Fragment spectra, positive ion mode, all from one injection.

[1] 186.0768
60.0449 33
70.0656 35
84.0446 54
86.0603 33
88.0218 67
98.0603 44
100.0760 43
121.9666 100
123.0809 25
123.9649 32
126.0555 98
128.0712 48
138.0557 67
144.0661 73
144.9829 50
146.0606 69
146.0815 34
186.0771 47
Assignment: Best ion formula, uncertain: C8H12NO4+. RT = 322 s.
Assigned peaks: 186.0771 = precursor; 144.0661 = C6H10NO3+ (loss of C2H2O); 138.0557 = C7H8NO2+ (loss of CH4O2); 128.0712 = C6H10NO2+ (loss of C2H2O2); 126.0555 = C6H8NO2+ (loss of C2H4O2); 100.0760 = C5H10NO+ (loss of C3H2O3); 98.0603 = C5H8NO+ (loss of C3H4O3); 86.0603 = C4H8NO+; 84.0446 = C4H6NO+; 70.0656 = C4H8N+; 60.0449 = C2H6NO+

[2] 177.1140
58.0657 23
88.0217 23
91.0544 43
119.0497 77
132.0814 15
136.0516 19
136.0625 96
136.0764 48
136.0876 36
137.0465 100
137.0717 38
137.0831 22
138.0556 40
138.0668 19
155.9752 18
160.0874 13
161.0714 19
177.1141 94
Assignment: Best ion formula, uncertain: C9H13N4+. This spectrum alone may not be enough to confirm it. Some main peaks are unassigned, so the spectrum may be mixed. RT = 322 s

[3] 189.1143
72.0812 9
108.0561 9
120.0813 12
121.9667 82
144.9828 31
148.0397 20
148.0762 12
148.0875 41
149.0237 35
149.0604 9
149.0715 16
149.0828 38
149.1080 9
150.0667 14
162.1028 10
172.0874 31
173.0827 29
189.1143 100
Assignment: Best ion formula, uncertain: C10H13N4+. Another ion of the same compound would help confirm this. RT = 322 s

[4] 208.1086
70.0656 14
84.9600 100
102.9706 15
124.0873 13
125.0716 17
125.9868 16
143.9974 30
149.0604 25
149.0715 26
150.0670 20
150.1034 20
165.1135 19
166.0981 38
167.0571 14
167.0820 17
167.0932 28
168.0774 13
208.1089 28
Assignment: Best ion formula, uncertain: C10H14N3O2+. This spectrum alone may not be enough to confirm it. RT = 324 s.
Ranked candidates for C10H13N3O2 [M+H]+: N-(3-acetamido-5-aminophenyl)acetamide, CC(=O)Nc1cc(N)cc(NC(C)=O)c1: 11%; N-(4-acetamido-3-aminophenyl)acetamide, CC(=O)Nc1ccc(NC(C)=O)c(N)c1: 5%; N-(5-acetyl-2,6-dimethylpyrimidin-4-yl)acetamide, CC(=O)Nc1nc(C)nc(C)c1C(C)=O: 3%; not listed: 81%
Assigned peaks: 208.1089 = precursor; 168.0774 = C7H10N3O2+ (loss of C3H4); 167.0820 = C8H11N2O2+ (loss of C2H3N); 166.0981 = C8H12N3O+ (loss of C2H2O); 150.1034 = C8H12N3+ (loss of C2H2O2); 150.0670 = C7H8N3O+ (loss of C3H6O); 149.0715 = C8H9N2O+ (loss of C2H5NO); 149.0604 = C9H9O2+ (loss of CH5N3); 125.0716 = C6H9N2O+ (loss of C4H5NO); 124.0873 = C6H10N3+ (loss of C4H4O2); 70.0656 = C4H8N+

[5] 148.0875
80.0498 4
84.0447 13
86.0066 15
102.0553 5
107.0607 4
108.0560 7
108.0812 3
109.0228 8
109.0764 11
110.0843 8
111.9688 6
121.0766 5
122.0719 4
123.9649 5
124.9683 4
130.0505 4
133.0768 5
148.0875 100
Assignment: Best ion formula, uncertain: C8H10N3+. Another ion of the same compound would help confirm this. RT = 326 s

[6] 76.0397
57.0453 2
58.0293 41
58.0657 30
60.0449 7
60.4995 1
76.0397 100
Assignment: Ion C2H6NO2+, likely [M+H]+ of C2H5NO2; structure open. Likely class: Carboxylic acids and derivatives. RT = 327 s.
Ranked candidates for C2H5NO2 [M+H]+: Glycine, NCC(=O)O: 45%; not listed: 55%
Assigned peaks: 76.0397 = precursor; 58.0293 = C2H4NO+ (loss of H2O)

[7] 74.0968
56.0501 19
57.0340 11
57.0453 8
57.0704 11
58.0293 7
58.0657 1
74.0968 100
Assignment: Best ion formula, uncertain: C4H12N+. RT = 328 s

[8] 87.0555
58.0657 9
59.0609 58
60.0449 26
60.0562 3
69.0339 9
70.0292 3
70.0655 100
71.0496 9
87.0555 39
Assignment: Ion C3H7N2O+, likely [M+H]+ of C3H6N2O; structure open. RT = 333 s

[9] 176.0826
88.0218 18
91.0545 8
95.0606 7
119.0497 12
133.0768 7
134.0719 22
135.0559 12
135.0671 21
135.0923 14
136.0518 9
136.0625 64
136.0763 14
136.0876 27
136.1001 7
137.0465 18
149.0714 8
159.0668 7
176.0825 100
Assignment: Best ion formula, uncertain: C9H10N3O+. RT = 335 s

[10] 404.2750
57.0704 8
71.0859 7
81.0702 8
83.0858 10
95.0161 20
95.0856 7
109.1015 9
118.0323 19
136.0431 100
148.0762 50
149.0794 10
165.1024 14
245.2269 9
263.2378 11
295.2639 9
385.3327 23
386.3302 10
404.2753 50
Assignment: Low-mass fragments fit 109.1015 C8H13+, 95.0856 C7H11+, 83.0858 C6H11+, 81.0702 C6H9+, 71.0859 C5H11+, 57.0704 C4H9+. RT = 341 s

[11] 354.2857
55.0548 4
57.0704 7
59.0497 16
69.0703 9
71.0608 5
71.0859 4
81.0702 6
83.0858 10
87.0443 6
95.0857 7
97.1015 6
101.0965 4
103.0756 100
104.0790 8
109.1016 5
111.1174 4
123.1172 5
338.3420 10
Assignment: Ion C17H40NO6+, likely [M+NH4]+ of C17H36O6; structure open. RT = 346 s.
Ranked candidates for C17H36O6 [M+NH4]+: CCCCOCCOCCOCOCCOCCOCCCC: 34%; CC(C)COCCOCCOCOCCOCCOCC(C)C: 5%; not listed: 61%
Assigned peaks: 123.1172 = C9H15+; 111.1174 = C8H15+; 109.1016 = C8H13+; 103.0756 = C5H11O2+; 101.0965 = C6H13O+; 97.1015 = C7H13+; 95.0857 = C7H11+; 87.0443 = C4H7O2+; 83.0858 = C6H11+; 81.0702 = C6H9+; 71.0859 = C5H11+; 69.0703 = C5H9+; 59.0497 = C3H7O+; 57.0704 = C4H9+; 55.0548 = C4H7+

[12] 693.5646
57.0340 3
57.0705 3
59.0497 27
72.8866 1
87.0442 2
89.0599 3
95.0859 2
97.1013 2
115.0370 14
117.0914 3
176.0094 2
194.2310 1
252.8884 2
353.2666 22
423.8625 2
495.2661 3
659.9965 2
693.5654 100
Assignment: Ion C40H78NaO7+, likely [M+Na]+ of C40H78O7; structure open. Likely class: Glycerolipids. Another ion of the same compound would help confirm this. RT = 352 s.
Assigned peaks: 693.5654 = precursor; 353.2666 = C19H38NaO4+; 117.0914 = C6H13O2+; 115.0370 = C3H8NaO3+; 97.1013 = C7H13+; 95.0859 = C7H11+; 87.0442 = C4H7O2+; 59.0497 = C3H7O+; 57.0705 = C4H9+; 57.0340 = C3H5O+

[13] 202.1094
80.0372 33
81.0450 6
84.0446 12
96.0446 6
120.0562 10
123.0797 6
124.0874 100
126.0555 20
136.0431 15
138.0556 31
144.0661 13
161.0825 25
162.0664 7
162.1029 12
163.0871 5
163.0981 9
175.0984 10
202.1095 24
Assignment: Best ion formula, uncertain: C10H12N5+. This spectrum alone may not be enough to confirm it. RT = 354 s.
Ranked candidates for C10H13N5O [M+H-H2O]+: Zeatin, CC(=CCNc1nc[nH]c2ncnc1-2)CO: 15%; not listed: 85%
Assigned peaks: 202.1095 = precursor; 175.0984 = C9H11N4+ (loss of HCN); 163.0981 = C8H11N4+ (loss of C2HN); 162.1029 = C9H12N3+ (loss of CN2); 161.0825 = C8H9N4+ (loss of C2H3N); 124.0874 = C6H10N3+ (loss of C4H2N2); 120.0562 = C6H6N3+ (loss of C4H6N2); 81.0450 = C4H5N2+; 80.0372 = C4H4N2+•

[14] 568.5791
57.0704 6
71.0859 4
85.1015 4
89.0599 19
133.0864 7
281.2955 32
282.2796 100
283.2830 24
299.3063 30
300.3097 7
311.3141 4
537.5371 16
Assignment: [M+NH4]+ of C35H70N2O2; a weak lead is N-[2-(hexadecanoylamino)ethyl]heptadecanamide, CCCCCCCCCCCCCCCCC(=O)NCCNC(=O)CCCCCCCCCCCCCCC or something close to it. RT = 354 s.
Ranked candidates for C35H70N2O2 [M+NH4]+: N-[2-(hexadecanoylamino)ethyl]heptadecanamide, CCCCCCCCCCCCCCCCC(=O)NCCNC(=O)CCCCCCCCCCCCCCC: 59%; not listed: 41%
Assigned peaks: 537.5371 = C34H69N2O2+ (loss of CH5N); 299.3063 = C18H39N2O+; 282.2796 = C18H36NO+; 281.2955 = C18H37N2+; 85.1015 = C6H13+; 71.0859 = C5H11+; 57.0704 = C4H9+

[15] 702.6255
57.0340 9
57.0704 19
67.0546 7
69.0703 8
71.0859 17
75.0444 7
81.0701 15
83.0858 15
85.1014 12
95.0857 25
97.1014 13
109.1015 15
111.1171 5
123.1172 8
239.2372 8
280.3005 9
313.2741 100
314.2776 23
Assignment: Ion C41H84NO7+, likely [M+NH4]+ of C41H80O7; structure open. RT = 355 s.
Assigned peaks: 313.2741 = C19H37O3+; 280.3005 = C19H38N+; 239.2372 = C16H31O+; 123.1172 = C9H15+; 111.1171 = C8H15+; 109.1015 = C8H13+; 97.1014 = C7H13+; 95.0857 = C7H11+; 85.1014 = C6H13+; 83.0858 = C6H11+; 81.0701 = C6H9+; 75.0444 = C3H7O2+; 71.0859 = C5H11+; 69.0703 = C5H9+; 67.0546 = C5H7+; 57.0704 = C4H9+; 57.0340 = C3H5O+

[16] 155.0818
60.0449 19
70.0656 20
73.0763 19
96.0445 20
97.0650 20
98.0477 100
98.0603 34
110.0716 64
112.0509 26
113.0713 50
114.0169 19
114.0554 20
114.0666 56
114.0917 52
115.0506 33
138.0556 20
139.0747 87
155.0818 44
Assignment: Best ion formula, uncertain: C7H11N2O2+. RT = 358 s.
Assigned peaks: 155.0818 = precursor; 138.0556 = C7H8NO2+ (loss of NH3); 115.0506 = C4H7N2O2+ (loss of C3H4); 114.0554 = C5H8NO2+ (loss of C2H3N); 113.0713 = C5H9N2O+ (loss of C2H2O); 98.0603 = C5H8NO+ (loss of C2H3NO); 97.0650 = C6H9O+ (loss of CH2N2O); 96.0445 = C5H6NO+ (loss of C2H5NO); 73.0763 = C3H9N2+ (loss of C4H2O2); 70.0656 = C4H8N+ (loss of C3H3NO2); 60.0449 = C2H6NO+ (loss of C5H5NO)

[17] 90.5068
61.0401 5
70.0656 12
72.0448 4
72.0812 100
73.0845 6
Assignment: Unknown. RT = 359 s

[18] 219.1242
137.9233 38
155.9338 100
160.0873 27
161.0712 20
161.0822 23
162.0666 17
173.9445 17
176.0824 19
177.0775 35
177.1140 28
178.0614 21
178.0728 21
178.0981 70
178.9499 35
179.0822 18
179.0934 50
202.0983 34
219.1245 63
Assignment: Best ion formula, uncertain: C11H15N4O+. This spectrum alone may not be enough to confirm it. RT = 360 s.
Assigned peaks: 219.1245 = precursor; 202.0983 = C11H12N3O+ (loss of NH3); 179.0934 = C8H11N4O+ (loss of C3H4); 178.0981 = C9H12N3O+ (loss of C2H3N); 177.0775 = C8H9N4O+ (loss of C3H6); 176.0824 = C9H10N3O+ (loss of C2H5N); 162.0666 = C8H8N3O+ (loss of C3H7N); 161.0822 = C8H9N4+ (loss of C3H6O); 161.0712 = C9H9N2O+ (loss of C2H6N2); 160.0873 = C9H10N3+ (loss of C2H5NO)

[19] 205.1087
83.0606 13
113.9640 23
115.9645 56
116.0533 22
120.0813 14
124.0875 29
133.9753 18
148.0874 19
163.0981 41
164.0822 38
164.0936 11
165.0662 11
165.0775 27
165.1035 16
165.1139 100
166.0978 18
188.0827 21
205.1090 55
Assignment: Precursor loses NH3 to 188.0827, C2H2O to 163.0981. Low-mass fragments fit 165.1139 C8H13N4+, 164.0936 C7H10N5+, 148.0874 C8H10N3+, 124.0875 C6H10N3+, 120.0813 C8H10N+, 83.0606 C4H7N2+. RT = 364 s

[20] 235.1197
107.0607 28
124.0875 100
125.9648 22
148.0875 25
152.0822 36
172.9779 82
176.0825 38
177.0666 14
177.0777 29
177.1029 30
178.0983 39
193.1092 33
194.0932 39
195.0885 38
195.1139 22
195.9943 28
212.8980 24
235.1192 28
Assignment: Best ion formula, uncertain: C11H15N4O2+. This spectrum alone may not be enough to confirm it. RT = 367 s.
Assigned peaks: 235.1192 = precursor; 195.1139 = C10H15N2O2+ (loss of CN2); 195.0885 = C8H11N4O2+ (loss of C3H4); 194.0932 = C9H12N3O2+ (loss of C2H3N); 193.1092 = C9H13N4O+ (loss of C2H2O); 178.0983 = C9H12N3O+ (loss of C2H3NO); 177.1029 = C10H13N2O+ (loss of CH2N2O); 177.0777 = C8H9N4O+ (loss of C3H6O); 177.0666 = C9H9N2O2+ (loss of C2H6N2); 176.0825 = C9H10N3O+ (loss of C2H5NO); 152.0822 = C7H10N3O+ (loss of C4H5NO); 148.0875 = C8H10N3+ (loss of C3H5NO2); 124.0875 = C6H10N3+; 107.0607 = C6H7N2+

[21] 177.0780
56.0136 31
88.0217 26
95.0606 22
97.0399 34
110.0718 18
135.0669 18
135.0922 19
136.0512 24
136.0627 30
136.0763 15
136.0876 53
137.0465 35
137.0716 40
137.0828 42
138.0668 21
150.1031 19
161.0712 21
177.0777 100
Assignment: Best ion formula, uncertain: C8H9N4O+. This spectrum alone may not be enough to confirm it. RT = 371 s.
Assigned peaks: 177.0777 = precursor; 138.0668 = C6H8N3O+ (loss of C2HN); 137.0716 = C7H9N2O+ (loss of CN2); 137.0465 = C5H5N4O+ (loss of C3H4); 136.0627 = C7H8N2O+•; 136.0512 = C6H6N3O+ (loss of C2H3N); 135.0669 = C6H7N4+ (loss of C2H2O); 110.0718 = C5H8N3+ (loss of C3HNO); 97.0399 = C4H5N2O+ (loss of C4H4N2); 95.0606 = C5H7N2+ (loss of C3H2N2O); 56.0136 = C2H2NO+

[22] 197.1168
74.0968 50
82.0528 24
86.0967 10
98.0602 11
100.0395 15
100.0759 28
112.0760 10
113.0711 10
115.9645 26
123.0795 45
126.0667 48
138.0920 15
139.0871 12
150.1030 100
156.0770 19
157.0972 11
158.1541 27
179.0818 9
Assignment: Low-mass fragments fit 156.0770 C6H10N3O2+, 150.1030 C8H12N3+, 139.0871 C7H11N2O+, 138.0920 C8H12NO+, 126.0667 C5H8N3O+, 86.0967 C5H12N+, 74.0968 C4H12N+. RT = 374 s

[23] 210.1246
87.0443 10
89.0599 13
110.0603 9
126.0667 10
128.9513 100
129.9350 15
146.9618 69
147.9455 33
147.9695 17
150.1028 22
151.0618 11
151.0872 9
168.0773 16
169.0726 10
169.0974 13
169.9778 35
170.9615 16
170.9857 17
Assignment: Precursor loses C3H6 to 168.0773, C2H4O2 to 150.1028. Low-mass fragments fit 168.0773 C7H10N3O2+, 151.0872 C8H11N2O+, 151.0618 C6H7N4O+, 150.1028 C8H12N3+, 126.0667 C5H8N3O+, 110.0603 C6H8NO+, 89.0599 C4H9O2+, 87.0443 C4H7O2+. RT = 379 s

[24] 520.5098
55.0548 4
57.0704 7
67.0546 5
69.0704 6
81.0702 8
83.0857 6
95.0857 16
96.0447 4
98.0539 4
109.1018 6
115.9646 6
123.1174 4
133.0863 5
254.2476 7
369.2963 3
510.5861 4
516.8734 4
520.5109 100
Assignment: Best ion formula, uncertain: C34H66NO2+. RT = 384 s.
Assigned peaks: 520.5109 = precursor; 254.2476 = C16H32NO+; 123.1174 = C9H15+; 109.1018 = C8H13+; 96.0447 = C5H6NO+; 95.0857 = C7H11+; 83.0857 = C6H11+; 81.0702 = C6H9+; 69.0704 = C5H9+; 67.0546 = C5H7+; 57.0704 = C4H9+; 55.0548 = C4H7+

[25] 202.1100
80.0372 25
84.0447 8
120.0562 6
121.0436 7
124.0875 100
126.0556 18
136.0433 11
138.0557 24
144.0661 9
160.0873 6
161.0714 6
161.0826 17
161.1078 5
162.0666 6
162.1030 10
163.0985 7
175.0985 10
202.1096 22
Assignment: Tentative formulas, best first: C10H12N5+ 0.21. Low-mass fragments fit 161.1078 C10H13N2+, 161.0826 C8H9N4+, 160.0873 C9H10N3+, 124.0875 C6H10N3+, 120.0562 C6H6N3+. RT = 393 s

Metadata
Instrument: Q Exactive
This injection: run type: blank; method: blank injection
Dataset: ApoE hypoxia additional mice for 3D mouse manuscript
Tags: bile acids, murine
Repository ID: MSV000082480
